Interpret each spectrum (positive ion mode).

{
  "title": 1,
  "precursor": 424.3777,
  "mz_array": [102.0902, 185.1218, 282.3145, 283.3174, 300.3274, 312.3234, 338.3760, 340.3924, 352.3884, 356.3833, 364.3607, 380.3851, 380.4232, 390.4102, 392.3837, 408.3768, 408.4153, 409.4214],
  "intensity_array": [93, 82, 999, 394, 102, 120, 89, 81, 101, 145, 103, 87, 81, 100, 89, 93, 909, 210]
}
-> Best ion formula, uncertain: C26H50NO3+. Some main peaks are unassigned, so the spectrum may be mixed. Observed at 557 s.

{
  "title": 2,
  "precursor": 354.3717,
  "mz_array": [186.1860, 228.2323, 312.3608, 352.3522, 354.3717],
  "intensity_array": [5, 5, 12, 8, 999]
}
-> Composition C23H48NO+; not identified further. This scan alone may not settle the call. Observed at 558 s.

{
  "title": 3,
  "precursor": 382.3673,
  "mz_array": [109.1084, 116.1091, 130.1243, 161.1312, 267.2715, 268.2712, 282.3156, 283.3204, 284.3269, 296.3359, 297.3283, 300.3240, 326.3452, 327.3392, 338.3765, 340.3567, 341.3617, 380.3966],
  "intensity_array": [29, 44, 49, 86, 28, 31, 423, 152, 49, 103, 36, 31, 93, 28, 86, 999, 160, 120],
  "label": ["", "", "", "", "", "", "C19H40N+", "", "", "", "", "", "", "", "", "C22H46NO+ (C2H2O lost)", "", ""]
}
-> Likely formula C24H47NO2 ([M+H]+, ion C24H48NO2+). This scan alone may not settle the call. Observed at 559 s.

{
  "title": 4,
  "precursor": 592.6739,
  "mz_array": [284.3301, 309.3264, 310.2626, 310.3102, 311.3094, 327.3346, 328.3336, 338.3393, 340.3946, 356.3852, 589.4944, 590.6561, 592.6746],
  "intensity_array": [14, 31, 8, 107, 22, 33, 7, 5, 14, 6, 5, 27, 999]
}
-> Best ion formula, uncertain: C41H86N+. Observed at 561 s.

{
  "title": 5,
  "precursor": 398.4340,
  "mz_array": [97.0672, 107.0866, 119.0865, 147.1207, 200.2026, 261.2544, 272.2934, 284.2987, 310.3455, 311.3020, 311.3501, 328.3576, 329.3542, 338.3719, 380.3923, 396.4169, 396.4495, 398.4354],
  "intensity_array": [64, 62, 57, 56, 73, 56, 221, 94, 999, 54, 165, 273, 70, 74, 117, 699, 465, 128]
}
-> Composition C26H56NO+; not identified further. This scan alone may not settle the call. Observed at 561 s.

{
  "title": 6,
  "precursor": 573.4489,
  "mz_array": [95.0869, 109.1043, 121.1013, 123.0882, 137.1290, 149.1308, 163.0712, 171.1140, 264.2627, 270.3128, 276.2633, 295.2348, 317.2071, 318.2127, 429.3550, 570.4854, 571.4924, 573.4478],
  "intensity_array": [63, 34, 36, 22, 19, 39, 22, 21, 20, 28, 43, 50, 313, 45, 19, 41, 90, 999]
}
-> Best ion formula, uncertain: C34H62NaO5+. Observed at 563 s.

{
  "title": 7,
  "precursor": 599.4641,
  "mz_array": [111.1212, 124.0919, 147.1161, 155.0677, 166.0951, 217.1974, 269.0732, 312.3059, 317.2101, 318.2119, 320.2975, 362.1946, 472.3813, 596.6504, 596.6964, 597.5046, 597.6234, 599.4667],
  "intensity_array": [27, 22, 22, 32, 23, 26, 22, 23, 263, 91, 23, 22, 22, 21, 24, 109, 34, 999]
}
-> Unknown. Observed at 565 s.

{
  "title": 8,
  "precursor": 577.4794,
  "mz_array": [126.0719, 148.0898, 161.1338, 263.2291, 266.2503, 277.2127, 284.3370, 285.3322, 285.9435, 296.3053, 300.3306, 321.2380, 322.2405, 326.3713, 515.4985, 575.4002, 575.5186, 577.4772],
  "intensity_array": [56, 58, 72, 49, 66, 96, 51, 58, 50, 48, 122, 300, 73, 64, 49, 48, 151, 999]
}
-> Small ions: 161.1338 C12H17+. Observed at 568 s.

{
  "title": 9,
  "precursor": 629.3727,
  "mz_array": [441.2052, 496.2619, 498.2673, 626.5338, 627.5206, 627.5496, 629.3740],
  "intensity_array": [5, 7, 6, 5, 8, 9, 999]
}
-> Best ion formula, uncertain: C38H55NaO4P+. Another ion of the same compound would help confirm this. Observed at 573 s.

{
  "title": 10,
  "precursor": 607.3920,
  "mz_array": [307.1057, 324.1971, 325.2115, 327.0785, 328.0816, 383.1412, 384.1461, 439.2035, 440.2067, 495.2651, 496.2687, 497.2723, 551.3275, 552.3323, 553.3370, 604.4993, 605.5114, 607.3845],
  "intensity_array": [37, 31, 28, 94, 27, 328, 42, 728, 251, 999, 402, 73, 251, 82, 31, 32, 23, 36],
  "label": ["", "", "", "C18H16O4P+", "", "C22H24O4P+", "", "C26H32O4P+", "", "C30H40O4P+", "", "", "C34H48O4P+ (C4H8 lost)", "", "", "", "", ""]
}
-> Likely formula C38H55O4P ([M+H]+, ion C38H56O4P+). Observed at 573 s.
Possible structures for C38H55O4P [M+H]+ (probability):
  CC(C)(C)c1ccc(OP(=O)(Oc2ccc(C(C)(C)C)cc2C(C)(C)C)Oc2ccc(C(C)(C)C)cc2C(C)(C)C)cc1 (in silico) 0.20
  none of these 0.80

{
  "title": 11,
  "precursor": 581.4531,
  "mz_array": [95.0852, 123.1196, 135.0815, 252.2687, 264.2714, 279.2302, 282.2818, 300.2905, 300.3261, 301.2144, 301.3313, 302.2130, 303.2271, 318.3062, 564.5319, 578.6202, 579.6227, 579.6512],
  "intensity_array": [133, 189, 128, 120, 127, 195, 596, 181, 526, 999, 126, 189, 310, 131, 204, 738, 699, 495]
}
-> Small ions: 135.0815 C9H11O+, 95.0852 C7H11+. Observed at 573 s.

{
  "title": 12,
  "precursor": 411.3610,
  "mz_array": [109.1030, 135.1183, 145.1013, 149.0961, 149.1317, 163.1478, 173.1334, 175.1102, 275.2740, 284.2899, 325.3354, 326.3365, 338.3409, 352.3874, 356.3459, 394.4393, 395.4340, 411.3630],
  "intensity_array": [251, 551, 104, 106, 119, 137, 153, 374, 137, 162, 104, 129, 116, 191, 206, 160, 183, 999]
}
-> Composition C29H47O+; not identified further. Observed at 575 s.

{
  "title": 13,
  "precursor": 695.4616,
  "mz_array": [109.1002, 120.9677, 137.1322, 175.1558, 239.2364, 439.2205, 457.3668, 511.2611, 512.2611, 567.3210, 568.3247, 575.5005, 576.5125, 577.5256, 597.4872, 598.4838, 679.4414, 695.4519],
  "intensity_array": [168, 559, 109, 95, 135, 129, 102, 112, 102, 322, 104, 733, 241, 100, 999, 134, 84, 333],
  "label": ["", "", "C10H17+", "", "C16H31O+", "", "", "", "", "", "", "C35H68NaO4+", "", "", "C37H66NaO4+ (H3PO4 lost)", "", "", ""]
}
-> Likely formula C37H69O8P ([M+Na]+, ion C37H69NaO8P+). Class: Glycerophospholipids. Observed at 576 s.

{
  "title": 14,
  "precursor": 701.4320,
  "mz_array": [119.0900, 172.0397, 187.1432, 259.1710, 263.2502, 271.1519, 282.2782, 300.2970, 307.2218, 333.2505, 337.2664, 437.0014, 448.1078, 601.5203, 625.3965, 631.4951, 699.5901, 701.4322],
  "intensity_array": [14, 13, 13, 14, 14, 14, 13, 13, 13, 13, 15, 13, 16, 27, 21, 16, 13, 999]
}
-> Best ion formula, uncertain: C42H63NaO5P+. Another ion of the same compound would help confirm this. Observed at 576 s.

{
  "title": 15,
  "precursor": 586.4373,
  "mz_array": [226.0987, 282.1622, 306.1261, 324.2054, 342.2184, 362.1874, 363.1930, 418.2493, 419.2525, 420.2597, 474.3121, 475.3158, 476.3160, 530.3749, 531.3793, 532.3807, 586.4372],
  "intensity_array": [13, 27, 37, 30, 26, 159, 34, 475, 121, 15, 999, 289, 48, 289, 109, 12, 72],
  "label": ["", "", "", "", "", "C20H29NO3P+", "", "C24H37NO3P+", "", "", "C28H45NO3P+", "", "", "C32H53NO3P+ (C4H8 lost)", "", "", "precursor"]
}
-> Likely formula C36H60NO3P ([M+H]+, ion C36H61NO3P+). Class: Benzene and substituted derivatives. Observed at 581 s.
Possible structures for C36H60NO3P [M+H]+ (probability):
  CCCCN(CCCC)P(=O)(Oc1ccc(C(C)(C)C)cc1C(C)(C)C)Oc1ccc(C(C)(C)C)cc1C(C)(C)C (in silico) 0.11
  CC(C)(C)c1cc(C(C)(C)C)c(OP(N)(=O)Oc2c(C(C)(C)C)cc(C(C)(C)C)cc2C(C)(C)C)c(C(C)(C)C)c1 (in silico) 0.03
  none of these 0.86

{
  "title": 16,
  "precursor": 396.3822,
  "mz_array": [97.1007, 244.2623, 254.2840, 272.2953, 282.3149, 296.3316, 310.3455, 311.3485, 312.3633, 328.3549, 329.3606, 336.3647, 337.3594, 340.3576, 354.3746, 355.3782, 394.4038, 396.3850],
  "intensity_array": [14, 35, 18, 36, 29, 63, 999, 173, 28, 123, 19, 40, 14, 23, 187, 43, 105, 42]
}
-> Composition C25H50NO2+; not identified further. This scan alone may not settle the call. Observed at 581 s.

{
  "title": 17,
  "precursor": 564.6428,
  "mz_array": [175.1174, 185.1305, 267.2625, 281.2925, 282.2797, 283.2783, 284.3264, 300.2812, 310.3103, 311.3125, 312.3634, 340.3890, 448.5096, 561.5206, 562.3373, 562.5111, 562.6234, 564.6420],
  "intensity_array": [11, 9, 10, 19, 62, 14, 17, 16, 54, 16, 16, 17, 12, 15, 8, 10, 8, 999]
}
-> Best ion formula, uncertain: C39H82N+. Observed at 584 s.

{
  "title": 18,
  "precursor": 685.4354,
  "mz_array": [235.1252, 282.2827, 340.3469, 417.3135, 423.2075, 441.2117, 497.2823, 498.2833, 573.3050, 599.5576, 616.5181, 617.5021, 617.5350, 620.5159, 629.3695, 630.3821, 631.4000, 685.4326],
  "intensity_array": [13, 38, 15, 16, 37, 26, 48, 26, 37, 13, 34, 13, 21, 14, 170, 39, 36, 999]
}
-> Composition C42H63NaO4P+; not identified further. Another ion of the same compound would help confirm this. Observed at 593 s.

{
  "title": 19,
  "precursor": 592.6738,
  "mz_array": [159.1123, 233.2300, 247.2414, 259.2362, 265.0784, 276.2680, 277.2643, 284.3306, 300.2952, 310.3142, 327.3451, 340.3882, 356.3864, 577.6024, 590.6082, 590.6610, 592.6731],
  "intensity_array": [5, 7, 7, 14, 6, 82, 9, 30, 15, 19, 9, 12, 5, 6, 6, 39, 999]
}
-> Best ion formula, uncertain: C41H86N+. Observed at 594 s.

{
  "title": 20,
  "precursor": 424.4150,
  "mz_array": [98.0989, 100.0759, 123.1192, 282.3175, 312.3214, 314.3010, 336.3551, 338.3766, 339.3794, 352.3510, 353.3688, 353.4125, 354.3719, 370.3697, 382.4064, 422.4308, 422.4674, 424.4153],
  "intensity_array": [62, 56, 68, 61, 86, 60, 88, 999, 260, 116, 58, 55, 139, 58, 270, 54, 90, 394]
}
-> Best ion formula, uncertain: C27H54NO2+. Observed at 598 s.

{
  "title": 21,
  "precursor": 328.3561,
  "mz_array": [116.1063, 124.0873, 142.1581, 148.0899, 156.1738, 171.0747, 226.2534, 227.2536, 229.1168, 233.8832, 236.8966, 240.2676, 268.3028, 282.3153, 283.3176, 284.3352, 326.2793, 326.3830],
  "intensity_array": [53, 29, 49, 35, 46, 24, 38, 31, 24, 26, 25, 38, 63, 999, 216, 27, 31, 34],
  "label": ["C6H14NO+", "", "", "", "", "", "", "", "", "", "", "", "", "C19H40N+ (C2H6O lost)", "", "", "", ""]
}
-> Likely formula C21H45NO ([M+H]+, ion C21H46NO+). This scan alone may not settle the call. Observed at 601 s.

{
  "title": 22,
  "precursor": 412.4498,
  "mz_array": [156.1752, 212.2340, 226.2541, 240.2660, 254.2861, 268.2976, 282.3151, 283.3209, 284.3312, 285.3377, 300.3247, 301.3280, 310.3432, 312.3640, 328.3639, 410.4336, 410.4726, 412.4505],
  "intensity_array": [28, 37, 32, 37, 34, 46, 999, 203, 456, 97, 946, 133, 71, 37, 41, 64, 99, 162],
  "label": ["", "", "", "", "", "", "C19H40N+", "", "C19H42N+", "", "", "", "", "", "", "", "", "precursor"]
}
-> Likely formula C27H58NO ([M]+, ion C27H58NO+). Class: Organonitrogen compounds. This scan alone may not settle the call. Observed at 610 s.

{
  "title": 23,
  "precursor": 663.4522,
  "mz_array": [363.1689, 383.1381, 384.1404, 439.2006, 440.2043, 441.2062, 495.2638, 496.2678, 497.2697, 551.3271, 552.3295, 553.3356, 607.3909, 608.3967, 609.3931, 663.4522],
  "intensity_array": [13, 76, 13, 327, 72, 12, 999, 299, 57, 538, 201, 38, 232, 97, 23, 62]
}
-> Best ion formula, uncertain: C42H64O4P+. Another ion of the same compound would help confirm this. Observed at 611 s.

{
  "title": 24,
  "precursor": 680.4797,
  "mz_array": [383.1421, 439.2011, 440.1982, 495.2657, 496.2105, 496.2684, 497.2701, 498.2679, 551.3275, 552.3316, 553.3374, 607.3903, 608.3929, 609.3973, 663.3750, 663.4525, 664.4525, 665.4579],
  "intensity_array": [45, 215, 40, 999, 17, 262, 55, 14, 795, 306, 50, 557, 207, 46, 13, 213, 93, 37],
  "label": ["C22H24O4P+", "", "", "C30H40O4P+", "", "", "", "", "C34H48O4P+", "", "", "C38H56O4P+ (C4H11N lost)", "", "", "", "C42H64O4P+ (NH3 lost)", "C41H63NO4P+ (CH4 lost)", ""]
}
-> Likely Tris(2,4-di-tert-butylphenyl)phosphate, CC(C)(C)c1ccc(OP(=O)(Oc2ccc(C(C)(C)C)cc2C(C)(C)C)Oc2ccc(C(C)(C)C)cc2C(C)(C)C)c(C(C)(C)C)c1 (C42H63O4P, [M+NH4]+). Class: Organic phosphoric acids and derivatives. Observed at 616 s.
Possible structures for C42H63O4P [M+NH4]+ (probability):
  Tris(2,4-di-tert-butylphenyl)phosphate, CC(C)(C)c1ccc(OP(=O)(Oc2ccc(C(C)(C)C)cc2C(C)(C)C)Oc2ccc(C(C)(C)C)cc2C(C)(C)C)c(C(C)(C)C)c1 0.80
  none of these 0.20

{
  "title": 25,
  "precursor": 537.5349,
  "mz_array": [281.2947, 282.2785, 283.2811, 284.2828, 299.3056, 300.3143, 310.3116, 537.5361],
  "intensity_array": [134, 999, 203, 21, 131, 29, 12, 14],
  "label": ["C18H37N2+", "C18H36NO+", "", "", "C18H39N2O+", "", "", "precursor"]
}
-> [M+H]+ of C34H68N2O2; a weak lead is N-[2-(hexadecanoylamino)ethyl]hexadecanamide, CCCCCCCCCCCCCCCC(=O)NCCNC(=O)CCCCCCCCCCCCCCC or something close to it. Class: Fatty Acyls. Observed at 623 s.
Possible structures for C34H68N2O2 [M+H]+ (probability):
  N-[2-(hexadecanoylamino)ethyl]hexadecanamide, CCCCCCCCCCCCCCCC(=O)NCCNC(=O)CCCCCCCCCCCCCCC 0.68
  none of these 0.32

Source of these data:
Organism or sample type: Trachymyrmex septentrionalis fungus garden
Mass spectrometer: maXis
Method: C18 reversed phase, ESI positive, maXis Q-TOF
Material: fungus garden
Extract: dichloromethane:methanol 2:1
Study: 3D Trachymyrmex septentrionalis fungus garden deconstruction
